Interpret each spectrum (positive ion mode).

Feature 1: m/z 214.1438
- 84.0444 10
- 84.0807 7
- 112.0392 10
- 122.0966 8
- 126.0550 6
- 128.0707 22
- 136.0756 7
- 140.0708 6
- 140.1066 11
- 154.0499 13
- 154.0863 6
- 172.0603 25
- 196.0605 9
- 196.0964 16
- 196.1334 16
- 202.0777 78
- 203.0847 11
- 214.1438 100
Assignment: C11H20NO3+; most likely C11H19NO3 as [M+H]+. No structure assigned. Retention 2.1 min.

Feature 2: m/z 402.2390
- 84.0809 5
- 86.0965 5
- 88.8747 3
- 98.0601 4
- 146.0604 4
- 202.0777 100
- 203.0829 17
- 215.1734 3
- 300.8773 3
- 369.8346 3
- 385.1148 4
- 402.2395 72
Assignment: Low-mass fragments fit 84.0809 C5H10N+. Ranked ion formulas (unconfirmed): C18H38NNaO5P+ 0.12. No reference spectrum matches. Retention 2.0 min.

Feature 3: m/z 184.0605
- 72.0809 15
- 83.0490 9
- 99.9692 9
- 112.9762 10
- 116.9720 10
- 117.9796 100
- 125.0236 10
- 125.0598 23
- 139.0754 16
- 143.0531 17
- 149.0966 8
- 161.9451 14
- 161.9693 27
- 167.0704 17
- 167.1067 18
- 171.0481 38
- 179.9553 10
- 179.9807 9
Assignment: Best ion formula, uncertain: C8H10NO4+. Much of the strong signal is not assigned to this ion. Retention 2.0 min.

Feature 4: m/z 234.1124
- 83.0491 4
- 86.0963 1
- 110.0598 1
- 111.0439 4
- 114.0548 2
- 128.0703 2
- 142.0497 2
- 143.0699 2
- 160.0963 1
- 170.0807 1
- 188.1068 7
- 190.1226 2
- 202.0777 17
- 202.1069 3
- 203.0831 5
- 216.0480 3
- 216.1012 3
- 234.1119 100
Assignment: Best ion formula, uncertain: C13H16NO3+. Retention 2.0 min.

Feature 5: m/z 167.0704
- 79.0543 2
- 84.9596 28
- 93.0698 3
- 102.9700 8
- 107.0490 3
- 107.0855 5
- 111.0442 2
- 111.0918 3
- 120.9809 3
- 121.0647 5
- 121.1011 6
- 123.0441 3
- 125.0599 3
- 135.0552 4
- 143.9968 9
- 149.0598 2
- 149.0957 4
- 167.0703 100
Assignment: Best ion formula, uncertain: C9H11O3+. Retention 1.9 min.

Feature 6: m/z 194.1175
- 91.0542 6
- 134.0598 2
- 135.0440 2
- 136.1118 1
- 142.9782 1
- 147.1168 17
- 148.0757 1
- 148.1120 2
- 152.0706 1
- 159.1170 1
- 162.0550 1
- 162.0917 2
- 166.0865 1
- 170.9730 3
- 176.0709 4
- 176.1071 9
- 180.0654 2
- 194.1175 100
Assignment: Composition C11H16NO2+; not identified further. Retention 2.1 min.

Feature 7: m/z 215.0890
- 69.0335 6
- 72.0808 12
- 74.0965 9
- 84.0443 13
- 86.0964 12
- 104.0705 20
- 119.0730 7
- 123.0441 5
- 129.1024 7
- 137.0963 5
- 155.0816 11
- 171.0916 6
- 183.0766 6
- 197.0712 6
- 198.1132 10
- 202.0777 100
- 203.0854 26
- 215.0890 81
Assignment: Low-mass fragments fit 155.0816 C7H11N2O2+, 104.0705 C4H10NO2+, 84.0443 C4H6NO+, 72.0808 C4H10N+. Formula: undetermined. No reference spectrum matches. Retention 2.0 min.

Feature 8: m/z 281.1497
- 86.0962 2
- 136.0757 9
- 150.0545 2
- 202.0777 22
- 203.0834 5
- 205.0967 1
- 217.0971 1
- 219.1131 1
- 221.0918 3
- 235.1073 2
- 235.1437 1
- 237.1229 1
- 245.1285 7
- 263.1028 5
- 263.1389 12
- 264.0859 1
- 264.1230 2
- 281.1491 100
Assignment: Best ion formula, uncertain: C14H21N2O4+. This scan alone may not settle the call. Retention 2.0 min.
Fragment ions: 281.1491 = precursor; 264.1230 = C14H18NO4+ (NH3 lost); 263.1389 = C14H19N2O3+ (H2O lost); 245.1285 = C14H17N2O2+ (2 H2O lost); 237.1229 = C12H17N2O3+ (C2H4O lost); 235.1437 = C13H19N2O2+ (CH2O2 lost); 235.1073 = C12H15N2O3+ (C2H6O lost); 221.0918 = C11H13N2O3+ (C3H8O lost); 219.1131 = C12H15N2O2+ (C2H6O2 lost); 217.0971 = C12H13N2O2+ (C2H8O2 lost); 205.0967 = C11H13N2O2+ (C3H8O2 lost); 150.0545 = C8H8NO2+; 136.0757 = C8H10NO+; 86.0962 = C5H12N+

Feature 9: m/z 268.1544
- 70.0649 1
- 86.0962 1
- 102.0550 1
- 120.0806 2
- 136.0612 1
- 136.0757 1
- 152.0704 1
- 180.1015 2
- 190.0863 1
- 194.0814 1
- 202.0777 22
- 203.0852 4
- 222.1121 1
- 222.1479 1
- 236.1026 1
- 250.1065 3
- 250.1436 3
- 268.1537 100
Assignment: Best ion formula, uncertain: C14H22NO4+. This ion alone may not settle the call. Retention 2.1 min.

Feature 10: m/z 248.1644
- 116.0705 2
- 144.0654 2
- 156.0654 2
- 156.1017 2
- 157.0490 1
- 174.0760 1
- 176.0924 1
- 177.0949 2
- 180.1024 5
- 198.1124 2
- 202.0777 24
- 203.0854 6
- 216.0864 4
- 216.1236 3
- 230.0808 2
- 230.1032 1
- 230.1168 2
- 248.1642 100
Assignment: Best ion formula, uncertain: C15H22NO2+. This spectrum alone may not be enough to confirm it. Retention 2.0 min.

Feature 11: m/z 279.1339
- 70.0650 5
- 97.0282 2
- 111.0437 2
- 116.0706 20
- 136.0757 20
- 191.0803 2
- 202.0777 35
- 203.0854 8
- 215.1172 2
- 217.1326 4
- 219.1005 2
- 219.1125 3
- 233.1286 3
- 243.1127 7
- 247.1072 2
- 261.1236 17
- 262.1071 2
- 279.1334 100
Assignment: Best ion formula, uncertain: C14H19N2O4+. Retention 2.0 min.
Candidates for C14H18N2O4 [M+H]+, with the chance of each: tyrosyl-proline, NC(Cc1ccc(O)cc1)C(=O)N1CCCC1C(=O)O, p=10%; none of these, p=90%
Fragment ions: 279.1334 = precursor; 262.1071 = C14H16NO4+ (NH3 lost); 261.1236 = C14H17N2O3+ (H2O lost); 247.1072 = C13H15N2O3+ (CH4O lost); 243.1127 = C14H15N2O2+ (2 H2O lost); 233.1286 = C13H17N2O2+ (CH2O2 lost); 219.1125 = C12H15N2O2+ (C2H4O2 lost); 217.1326 = C13H17N2O+ (CH2O3 lost); 215.1172 = C13H15N2O+ (CH2O2 + H2O lost); 136.0757 = C8H10NO+; 116.0706 = C5H10NO2+; 111.0437 = C6H7O2+; 97.0282 = C5H5O2+; 70.0650 = C4H8N+

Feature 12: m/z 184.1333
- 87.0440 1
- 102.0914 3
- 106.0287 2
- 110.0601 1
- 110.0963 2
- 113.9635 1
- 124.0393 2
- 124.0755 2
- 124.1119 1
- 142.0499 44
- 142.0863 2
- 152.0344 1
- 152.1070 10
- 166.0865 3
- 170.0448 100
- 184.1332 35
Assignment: Best ion formula, uncertain: C10H18NO2+. This spectrum alone may not be enough to confirm it. Much of the strong signal is not assigned to this ion. Retention 2.0 min.

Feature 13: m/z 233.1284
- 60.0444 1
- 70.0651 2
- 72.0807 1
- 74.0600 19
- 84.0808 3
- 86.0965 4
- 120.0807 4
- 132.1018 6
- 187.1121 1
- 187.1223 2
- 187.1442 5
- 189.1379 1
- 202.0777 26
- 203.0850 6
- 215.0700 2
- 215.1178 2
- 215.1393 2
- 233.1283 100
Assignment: Best ion formula, uncertain: C13H17N2O2+. Retention 2.0 min.

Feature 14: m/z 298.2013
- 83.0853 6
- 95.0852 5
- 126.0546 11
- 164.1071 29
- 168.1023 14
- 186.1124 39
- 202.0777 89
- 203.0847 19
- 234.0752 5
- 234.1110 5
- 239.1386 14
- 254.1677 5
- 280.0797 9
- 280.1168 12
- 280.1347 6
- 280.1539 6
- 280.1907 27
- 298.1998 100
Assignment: Best ion formula, uncertain: C16H28NO4+. Retention 2.1 min.

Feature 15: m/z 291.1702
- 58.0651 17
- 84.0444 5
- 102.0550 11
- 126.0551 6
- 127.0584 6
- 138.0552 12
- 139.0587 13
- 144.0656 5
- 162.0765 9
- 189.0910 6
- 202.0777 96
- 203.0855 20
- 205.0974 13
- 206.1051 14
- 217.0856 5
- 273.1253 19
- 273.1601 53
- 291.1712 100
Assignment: Losses from the precursor: H2O to 273.1601. Ranked ion formulas (unconfirmed): C16H23N2O3+ 0.82. If right, neutral C16H22N2O3, [M+H]+. Under C16H23N2O3+: fragments: 273.1601 C16H21N2O2+, 217.0856 C13H13O3+, 205.0974 C11H13N2O2+, 189.0910 C12H13O2+, 144.0656 C6H10NO3+, 138.0552 C7H8NO2+, 126.0551 C6H8NO2+, 102.0550 C4H8NO2+, 84.0444 C4H6NO+, 58.0651 C3H8N+. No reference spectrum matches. Retention 2.0 min.

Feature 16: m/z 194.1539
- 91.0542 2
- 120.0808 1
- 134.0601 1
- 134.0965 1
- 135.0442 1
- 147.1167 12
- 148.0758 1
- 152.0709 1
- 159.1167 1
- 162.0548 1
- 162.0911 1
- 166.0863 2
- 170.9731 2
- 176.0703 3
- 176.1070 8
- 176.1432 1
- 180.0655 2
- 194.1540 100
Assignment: Composition C12H20NO+; not identified further. Retention 2.1 min.

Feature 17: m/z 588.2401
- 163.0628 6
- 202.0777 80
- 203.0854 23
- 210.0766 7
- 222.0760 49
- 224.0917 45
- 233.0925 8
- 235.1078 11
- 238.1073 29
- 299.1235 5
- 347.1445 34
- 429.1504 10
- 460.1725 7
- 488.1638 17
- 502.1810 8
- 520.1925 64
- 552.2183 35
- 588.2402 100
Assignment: Losses from the precursor: 2 H2O to 552.2183. Ranked ion formulas (unconfirmed): C25H38N3O13+ 0.23. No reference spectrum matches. Retention 1.9 min.

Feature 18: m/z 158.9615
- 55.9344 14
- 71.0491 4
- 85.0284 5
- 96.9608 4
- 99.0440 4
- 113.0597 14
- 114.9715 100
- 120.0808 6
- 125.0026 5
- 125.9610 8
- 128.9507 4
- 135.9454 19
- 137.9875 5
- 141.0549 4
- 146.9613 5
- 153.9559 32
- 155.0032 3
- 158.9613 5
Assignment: Reads as inorganic or metal-containing ion. Retention 2.0 min.

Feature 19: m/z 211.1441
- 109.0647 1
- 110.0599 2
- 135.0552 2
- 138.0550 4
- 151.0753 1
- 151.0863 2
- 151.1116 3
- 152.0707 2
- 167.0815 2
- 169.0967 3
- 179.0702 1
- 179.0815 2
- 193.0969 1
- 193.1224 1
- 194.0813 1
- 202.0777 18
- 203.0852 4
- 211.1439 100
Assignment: C11H19N2O2+; most likely C11H18N2O2 as [M+H]+. No structure assigned. Retention 2.1 min.

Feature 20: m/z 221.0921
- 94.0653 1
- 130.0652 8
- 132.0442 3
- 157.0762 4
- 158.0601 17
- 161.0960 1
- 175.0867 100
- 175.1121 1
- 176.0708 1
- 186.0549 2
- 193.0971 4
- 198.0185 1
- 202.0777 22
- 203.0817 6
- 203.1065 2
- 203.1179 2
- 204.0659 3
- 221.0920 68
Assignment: Tentatively Oxindolylalanine, NC(CC1C(=O)Nc2ccccc21)C(=O)O (C11H12N2O3, [M+H]+). Retention 1.9 min.
Candidates for C11H12N2O3 [M+H]+, with the chance of each: Oxindolylalanine, NC(CC1C(=O)Nc2ccccc21)C(=O)O, p=63%; O=C(O)C1CC2c3ccccc3NOC2N1, p=4%; 2-(3-amino-2-oxo-3,4-dihydro-1H-quinolin-4-yl)acetic acid, NC1C(=O)Nc2ccccc2C1CC(=O)O, p=4%; O=C(O)C1CC2(O)c3ccccc3NC2N1, p=3%; none of these, p=26%
Fragment ions: 221.0920 = precursor; 193.0971 = C10H13N2O2+ (CO lost); 175.0867 = C10H11N2O+ (CH2O2 lost); 158.0601 = C10H8NO+ (CH5NO2 lost); 157.0762 = C10H9N2+ (CH2O2 + H2O lost); 130.0652 = C9H8N+ (C2H5NO3 lost)

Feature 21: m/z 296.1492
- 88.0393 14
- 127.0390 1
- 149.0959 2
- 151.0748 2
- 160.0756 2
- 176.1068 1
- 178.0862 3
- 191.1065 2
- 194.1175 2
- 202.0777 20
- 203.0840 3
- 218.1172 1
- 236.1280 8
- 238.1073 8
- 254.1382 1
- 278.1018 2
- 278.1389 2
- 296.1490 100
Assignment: Composition C15H22NO5+; not identified further. This scan alone may not settle the call. Retention 2.0 min.
Fragment ions: 296.1490 = precursor; 278.1389 = C15H20NO4+ (H2O lost); 254.1382 = C13H20NO4+ (C2H2O lost); 238.1073 = C12H16NO4+ (C3H6O lost); 236.1280 = C13H18NO3+ (C2H4O2 lost); 218.1172 = C13H16NO2+ (C2H6O3 lost); 194.1175 = C11H16NO2+; 191.1065 = C12H15O2+; 178.0862 = C10H12NO2+; 176.1068 = C11H14NO+; 160.0756 = C10H10NO+; 151.0748 = C9H11O2+; 149.0959 = C10H13O+; 127.0390 = C6H7O3+; 88.0393 = C3H6NO2+

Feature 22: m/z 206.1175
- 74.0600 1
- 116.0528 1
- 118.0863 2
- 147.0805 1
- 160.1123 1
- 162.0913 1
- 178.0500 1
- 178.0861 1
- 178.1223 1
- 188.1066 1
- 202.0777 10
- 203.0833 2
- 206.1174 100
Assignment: Best ion formula, uncertain: C12H16NO2+. This spectrum alone may not be enough to confirm it. Retention 2.0 min.

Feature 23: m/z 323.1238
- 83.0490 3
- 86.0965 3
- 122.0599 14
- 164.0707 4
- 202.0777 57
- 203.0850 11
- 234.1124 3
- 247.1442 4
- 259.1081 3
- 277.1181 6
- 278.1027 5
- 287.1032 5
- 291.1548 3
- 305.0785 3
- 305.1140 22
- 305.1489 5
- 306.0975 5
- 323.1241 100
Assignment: Best ion formula, uncertain: C15H19N2O6+. This scan alone may not settle the call. Retention 1.9 min.

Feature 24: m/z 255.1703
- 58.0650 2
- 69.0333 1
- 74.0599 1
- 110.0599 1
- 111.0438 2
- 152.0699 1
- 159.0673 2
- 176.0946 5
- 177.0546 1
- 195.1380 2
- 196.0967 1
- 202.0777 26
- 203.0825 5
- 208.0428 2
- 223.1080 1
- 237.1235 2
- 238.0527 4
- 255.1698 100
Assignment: Best ion formula, uncertain: C13H23N2O3+. This ion alone may not settle the call. Retention 2.0 min.

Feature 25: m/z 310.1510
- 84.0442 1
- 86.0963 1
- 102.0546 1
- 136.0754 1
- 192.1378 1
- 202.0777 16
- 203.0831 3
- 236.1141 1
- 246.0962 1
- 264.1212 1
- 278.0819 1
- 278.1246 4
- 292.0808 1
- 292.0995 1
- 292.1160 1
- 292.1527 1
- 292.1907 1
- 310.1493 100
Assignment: Losses from the precursor: CH4O to 278.1246. Low-mass fragments fit 86.0963 C5H12N+. Formula: undetermined. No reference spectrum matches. Retention 2.0 min.

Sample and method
Listed for the study as a whole: Synechococcus, environmental samples
MS platform: Orbitrap Exploris 480
Sample: material: DOM extract with medium algal extract (15 ug); method: Pos mode, MS2, Orbitrap Exploris 480, C18
Study: DOM Interlab Ring Trial LCMS - Lab 26
Repository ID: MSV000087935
